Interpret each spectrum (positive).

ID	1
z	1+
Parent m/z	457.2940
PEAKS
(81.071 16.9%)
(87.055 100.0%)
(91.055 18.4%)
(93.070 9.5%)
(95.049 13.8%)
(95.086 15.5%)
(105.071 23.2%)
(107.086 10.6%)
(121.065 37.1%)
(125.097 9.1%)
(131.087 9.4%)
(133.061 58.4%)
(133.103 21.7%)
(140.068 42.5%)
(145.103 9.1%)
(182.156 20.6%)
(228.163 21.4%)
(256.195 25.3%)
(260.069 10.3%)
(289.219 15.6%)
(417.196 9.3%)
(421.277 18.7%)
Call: Low-mass fragments fit 107.086 C8H11+, 95.086 C7H11+, 95.049 C6H7O+, 93.070 C7H9+, 91.055 C7H7+, 87.055 C3H7N2O+, 81.071 C6H9+. Commonly read as 91.055 (benzyl or tropylium), though other structures fit. Formula: undetermined. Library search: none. Observed at 212 s.

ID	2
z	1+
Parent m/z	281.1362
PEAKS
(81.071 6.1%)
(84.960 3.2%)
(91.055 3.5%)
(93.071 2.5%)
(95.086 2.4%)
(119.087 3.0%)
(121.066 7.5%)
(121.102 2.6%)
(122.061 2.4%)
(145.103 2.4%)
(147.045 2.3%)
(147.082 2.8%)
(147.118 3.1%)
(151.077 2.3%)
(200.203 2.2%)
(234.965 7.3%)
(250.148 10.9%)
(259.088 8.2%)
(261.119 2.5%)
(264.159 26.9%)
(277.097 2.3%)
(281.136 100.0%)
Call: Ion formula C13H22NaO5+; adduct and structure open. A better scan would help confirm this. Observed at 211 s.

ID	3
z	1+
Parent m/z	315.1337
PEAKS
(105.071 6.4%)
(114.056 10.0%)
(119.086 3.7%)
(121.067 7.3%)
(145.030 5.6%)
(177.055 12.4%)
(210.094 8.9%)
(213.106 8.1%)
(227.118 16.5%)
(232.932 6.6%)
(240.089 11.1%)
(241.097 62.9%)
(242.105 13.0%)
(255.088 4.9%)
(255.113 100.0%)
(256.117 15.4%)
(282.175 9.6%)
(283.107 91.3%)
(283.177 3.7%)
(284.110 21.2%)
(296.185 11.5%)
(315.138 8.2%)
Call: C17H19N2O4+; most likely C17H18N2O4 as [M+H]+. No structure assigned. Estimated probability 0.79. Observed at 215 s.
Assigned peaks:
- 177.055: C10H9O3+
- 227.118: C14H15N2O+ loss of C3H4O3
- 240.089: C14H12N2O2+•
- 241.097: C14H13N2O2+ loss of C3H6O2
- 242.105: C14H14N2O2+•
- 255.113: C15H15N2O2+ loss of C2H4O2
- 283.107: C16H15N2O3+ loss of CH4O

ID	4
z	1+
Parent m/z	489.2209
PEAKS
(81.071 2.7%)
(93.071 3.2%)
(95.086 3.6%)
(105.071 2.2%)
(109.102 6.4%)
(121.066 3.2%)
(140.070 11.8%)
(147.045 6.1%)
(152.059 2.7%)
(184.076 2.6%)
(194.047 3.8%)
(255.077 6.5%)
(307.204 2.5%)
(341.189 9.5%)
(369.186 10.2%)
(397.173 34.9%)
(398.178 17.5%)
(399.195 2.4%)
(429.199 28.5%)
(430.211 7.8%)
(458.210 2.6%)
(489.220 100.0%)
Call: Precursor loses C2H4O2 to 429.199. Low-mass fragments fit 121.066 C8H9O+, 109.102 C8H13+, 105.071 C8H9+, 95.086 C7H11+, 93.071 C7H9+, 81.071 C6H9+. Formula: undetermined. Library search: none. Observed at 212 s.

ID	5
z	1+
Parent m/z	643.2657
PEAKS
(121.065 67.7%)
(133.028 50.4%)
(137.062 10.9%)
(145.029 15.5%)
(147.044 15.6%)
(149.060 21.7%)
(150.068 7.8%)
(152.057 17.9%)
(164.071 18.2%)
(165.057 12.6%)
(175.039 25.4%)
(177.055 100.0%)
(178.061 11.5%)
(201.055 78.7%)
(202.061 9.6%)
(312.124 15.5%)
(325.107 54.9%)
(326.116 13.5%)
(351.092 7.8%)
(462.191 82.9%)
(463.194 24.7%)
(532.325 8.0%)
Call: Tentatively Cannabisin E, COc1cc(C(O)C(Oc2ccc(C=CC(=O)NCCc3ccc(O)cc3)cc2OC)C(=O)NCCc2ccc(O)cc2)ccc1O (C36H38N2O9, [M+H]+). Estimated probability 0.59. Observed at 210 s.
Assigned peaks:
- 121.065: C8H9O+
- 133.028: C8H5O2+
- 145.029: C9H5O2+
- 147.044: C9H7O2+
- 149.060: C9H9O2+
- 164.071: C9H10NO2+
- 165.057: C12H7N+•
- 175.039: C10H7O3+
- 177.055: C10H9O3+
- 201.055: C12H9O3+
- 312.124: C18H18NO4+
- 325.107: C19H17O5+
- 326.116: C19H18O5+•
- 462.191: C27H28NO6+
Ranked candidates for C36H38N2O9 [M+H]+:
- Cannabisin E, COc1cc(C(O)C(Oc2ccc(C=CC(=O)NCCc3ccc(O)cc3)cc2OC)C(=O)NCCc2ccc(O)cc2)ccc1O, p=59%
- COc1cc(C=CC(=O)NCCc2ccc(O)cc2)cc(OC(C(=O)NCCc2ccc(O)cc2)C(O)c2ccc(O)c(OC)c2)c1, p=11%
- something else, p=30%

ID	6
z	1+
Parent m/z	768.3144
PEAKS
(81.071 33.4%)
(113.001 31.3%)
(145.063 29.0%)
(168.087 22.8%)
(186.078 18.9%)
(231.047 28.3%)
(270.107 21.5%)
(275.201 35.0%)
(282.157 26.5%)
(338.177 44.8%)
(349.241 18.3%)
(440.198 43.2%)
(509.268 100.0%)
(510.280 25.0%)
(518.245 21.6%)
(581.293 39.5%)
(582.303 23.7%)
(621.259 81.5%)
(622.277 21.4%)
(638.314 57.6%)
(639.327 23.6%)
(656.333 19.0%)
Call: Formula: undetermined. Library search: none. Observed at 215 s.

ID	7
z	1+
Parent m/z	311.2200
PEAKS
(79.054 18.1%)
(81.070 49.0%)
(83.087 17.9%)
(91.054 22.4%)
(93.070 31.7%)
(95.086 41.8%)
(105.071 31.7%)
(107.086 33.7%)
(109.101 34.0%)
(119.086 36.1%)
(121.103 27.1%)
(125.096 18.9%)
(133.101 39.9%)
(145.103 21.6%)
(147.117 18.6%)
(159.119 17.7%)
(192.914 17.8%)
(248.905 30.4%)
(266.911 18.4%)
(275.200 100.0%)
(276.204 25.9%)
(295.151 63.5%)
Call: Ion formula C18H31O4+; adduct and structure open. Observed at 215 s.

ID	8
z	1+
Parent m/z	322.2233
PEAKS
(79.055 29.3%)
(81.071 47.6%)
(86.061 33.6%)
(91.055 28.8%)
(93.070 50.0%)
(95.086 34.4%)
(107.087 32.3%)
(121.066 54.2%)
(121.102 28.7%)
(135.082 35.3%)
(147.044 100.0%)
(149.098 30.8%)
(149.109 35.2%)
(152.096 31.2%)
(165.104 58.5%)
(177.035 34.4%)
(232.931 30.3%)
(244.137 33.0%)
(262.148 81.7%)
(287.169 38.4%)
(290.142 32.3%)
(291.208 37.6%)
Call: Low-mass fragments fit 95.086 C7H11+, 93.070 C7H9+, 86.061 C4H8NO+, 79.055 C6H7+. Formula: undetermined. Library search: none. Observed at 209 s.

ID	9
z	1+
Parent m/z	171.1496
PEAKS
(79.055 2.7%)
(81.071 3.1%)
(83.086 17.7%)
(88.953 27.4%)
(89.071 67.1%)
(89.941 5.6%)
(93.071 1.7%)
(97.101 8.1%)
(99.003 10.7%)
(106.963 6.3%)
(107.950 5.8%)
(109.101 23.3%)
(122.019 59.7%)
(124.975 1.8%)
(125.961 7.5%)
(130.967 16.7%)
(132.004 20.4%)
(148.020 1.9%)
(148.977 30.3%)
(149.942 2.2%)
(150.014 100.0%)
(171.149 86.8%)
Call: Best ion formula, uncertain: C9H19N2O+. The call may need more than this one scan. Much of the strong signal is not assigned to this ion. Observed at 214 s.

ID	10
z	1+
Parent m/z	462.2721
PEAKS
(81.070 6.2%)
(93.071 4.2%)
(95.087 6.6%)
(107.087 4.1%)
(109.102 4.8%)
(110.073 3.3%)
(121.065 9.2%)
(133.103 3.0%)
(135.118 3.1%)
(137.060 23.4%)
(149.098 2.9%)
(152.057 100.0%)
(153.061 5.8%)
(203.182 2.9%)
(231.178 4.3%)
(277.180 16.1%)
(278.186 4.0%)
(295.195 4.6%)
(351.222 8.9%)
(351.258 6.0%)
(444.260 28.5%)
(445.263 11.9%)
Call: Precursor loses H2O to 444.260. Low-mass fragments fit 121.065 C8H9O+, 81.070 C6H9+. Formula: undetermined. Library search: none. Observed at 213 s.

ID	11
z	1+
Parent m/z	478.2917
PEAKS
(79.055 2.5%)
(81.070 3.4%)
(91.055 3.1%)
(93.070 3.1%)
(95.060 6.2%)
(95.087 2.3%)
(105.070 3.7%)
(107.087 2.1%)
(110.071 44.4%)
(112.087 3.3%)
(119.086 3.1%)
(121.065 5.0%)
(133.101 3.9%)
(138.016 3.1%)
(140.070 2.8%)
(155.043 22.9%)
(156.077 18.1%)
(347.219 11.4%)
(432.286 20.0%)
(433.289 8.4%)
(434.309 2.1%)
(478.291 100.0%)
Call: Precursor loses CH2O2 to 432.286. Formula candidates: C25H40N3O6+, score 0.68. If right, neutral C25H39N3O6, [M+H]+. Under C25H40N3O6+: fragments: 432.286 C24H38N3O4+, 347.219 C16H31N2O6+, 156.077 C6H10N3O2+, 140.070 C7H10NO2+, 133.101 C10H13+, 121.065 C8H9O+, 119.086 C9H11+, 112.087 C5H10N3+, 110.071 C5H8N3+, 105.070 C8H9+, 95.087 C7H11+, 95.060 C5H7N2+, 93.070 C7H9+, 91.055 C7H7+, 81.070 C6H9+. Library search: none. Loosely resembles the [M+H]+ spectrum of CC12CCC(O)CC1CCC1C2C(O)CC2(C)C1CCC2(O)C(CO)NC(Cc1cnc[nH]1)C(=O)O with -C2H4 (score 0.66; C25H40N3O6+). Observed at 212 s.

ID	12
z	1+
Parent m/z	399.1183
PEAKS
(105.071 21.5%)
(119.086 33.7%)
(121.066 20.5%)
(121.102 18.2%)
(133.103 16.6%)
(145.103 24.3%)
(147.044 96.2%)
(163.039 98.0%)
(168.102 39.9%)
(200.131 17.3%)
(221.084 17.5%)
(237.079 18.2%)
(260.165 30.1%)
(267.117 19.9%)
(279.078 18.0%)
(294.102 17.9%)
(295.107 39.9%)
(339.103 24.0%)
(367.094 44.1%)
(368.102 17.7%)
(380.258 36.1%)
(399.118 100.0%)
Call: Low-mass fragments fit 119.086 C9H11+. Formula: undetermined. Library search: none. Observed at 208 s.

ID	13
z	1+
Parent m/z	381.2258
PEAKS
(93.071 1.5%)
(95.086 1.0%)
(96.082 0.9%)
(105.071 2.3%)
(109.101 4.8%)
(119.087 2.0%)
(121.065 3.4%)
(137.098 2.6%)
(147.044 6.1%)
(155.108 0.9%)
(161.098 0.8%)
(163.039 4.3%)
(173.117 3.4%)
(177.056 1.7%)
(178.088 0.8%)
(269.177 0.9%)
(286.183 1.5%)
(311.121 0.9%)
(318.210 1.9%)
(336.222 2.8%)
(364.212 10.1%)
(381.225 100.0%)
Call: Best ion formula, uncertain: C21H33O6+. A better scan would help confirm this. Estimated probability 0.73. Observed at 211 s.
Assigned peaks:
- 93.071: C7H9+
- 95.086: C7H11+
- 105.071: C8H9+
- 109.101: C8H13+
- 121.065: C8H9O+
- 147.044: C9H7O2+
- 163.039: C9H7O3+
- 173.117: C9H17O3+
- 381.225: precursor

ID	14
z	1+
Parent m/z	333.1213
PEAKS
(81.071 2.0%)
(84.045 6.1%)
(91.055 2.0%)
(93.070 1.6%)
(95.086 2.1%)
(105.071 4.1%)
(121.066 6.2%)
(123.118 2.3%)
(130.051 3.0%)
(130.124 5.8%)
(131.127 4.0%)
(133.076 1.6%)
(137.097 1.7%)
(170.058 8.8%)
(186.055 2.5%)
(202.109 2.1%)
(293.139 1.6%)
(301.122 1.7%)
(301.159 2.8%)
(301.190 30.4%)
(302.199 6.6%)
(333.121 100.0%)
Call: Low-mass fragments fit 133.076 C8H9N2+, 130.051 C5H8NO3+, 105.071 C8H9+, 95.086 C7H11+, 93.070 C7H9+, 81.071 C6H9+. Formula: undetermined. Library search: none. Observed at 209 s.

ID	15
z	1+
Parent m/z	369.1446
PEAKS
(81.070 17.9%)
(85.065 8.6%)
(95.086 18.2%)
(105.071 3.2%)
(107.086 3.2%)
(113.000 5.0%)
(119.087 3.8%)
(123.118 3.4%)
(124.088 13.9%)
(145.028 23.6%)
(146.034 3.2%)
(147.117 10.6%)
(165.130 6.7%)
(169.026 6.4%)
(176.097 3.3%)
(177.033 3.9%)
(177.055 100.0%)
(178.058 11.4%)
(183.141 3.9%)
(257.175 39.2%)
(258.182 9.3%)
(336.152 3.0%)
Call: Best ion formula, uncertain: C20H21N2O5+. Estimated probability 0.59. Observed at 210 s.
Assigned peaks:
- 81.070: C6H9+
- 85.065: C5H9O+
- 95.086: C7H11+
- 145.028: C9H5O2+
- 147.117: C11H15+
- 177.055: C10H9O3+

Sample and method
Source: Zea mays with Bacillus subtilis
MS platform: Q-Exactive
Preparation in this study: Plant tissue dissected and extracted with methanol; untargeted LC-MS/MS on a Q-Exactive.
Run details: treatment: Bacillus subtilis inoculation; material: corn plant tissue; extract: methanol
Data set: Corn-Bacillus Interaction V
Tags: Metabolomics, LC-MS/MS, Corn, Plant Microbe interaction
